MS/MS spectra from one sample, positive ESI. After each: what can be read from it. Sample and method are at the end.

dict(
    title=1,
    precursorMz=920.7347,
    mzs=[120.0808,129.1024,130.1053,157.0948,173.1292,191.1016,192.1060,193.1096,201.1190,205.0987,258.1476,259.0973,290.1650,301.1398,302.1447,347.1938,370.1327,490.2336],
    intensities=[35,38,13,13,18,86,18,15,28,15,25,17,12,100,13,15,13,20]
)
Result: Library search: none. No confident formula. Fragments with one fitting formula: 129.1024 C6H13N2O+, 120.0808 C8H10N+. Possible markers: 120.0808 (phenylalanine immonium). Retention time: 7.2 min.

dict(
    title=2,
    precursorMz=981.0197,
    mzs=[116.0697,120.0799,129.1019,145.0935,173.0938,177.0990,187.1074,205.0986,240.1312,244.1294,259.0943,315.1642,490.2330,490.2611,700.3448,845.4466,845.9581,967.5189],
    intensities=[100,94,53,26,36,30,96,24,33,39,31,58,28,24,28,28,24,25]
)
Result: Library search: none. No confident formula. Fragments with one fitting formula: 120.0799 C8H10N+, 116.0697 C5H10NO2+. Possible markers: 120.0799 (phenylalanine immonium). Retention time: 7.2 min.

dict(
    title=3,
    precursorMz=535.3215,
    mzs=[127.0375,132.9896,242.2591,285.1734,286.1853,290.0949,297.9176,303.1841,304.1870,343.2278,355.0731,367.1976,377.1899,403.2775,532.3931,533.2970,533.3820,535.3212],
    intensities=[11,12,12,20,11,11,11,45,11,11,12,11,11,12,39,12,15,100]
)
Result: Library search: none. No confident formula. Neutral losses: C5H8O4 to 403.2775. Retention time: 7.7 min.

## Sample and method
Mass spectrometer: maXis
Study design: Bacterial isolates from the International Space Station were extracted with 50% methanol and profiled by C18 LC-MS/MS in positive mode. The study pairs metabolomic data with metagenomes of each isolate. Runs include isolate samples, solvent and resuspension buffer blanks.
Run type: blank
Method: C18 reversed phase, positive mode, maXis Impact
Study: Metabolome vs Metagenome Project
Tags: Bacteria, ISS
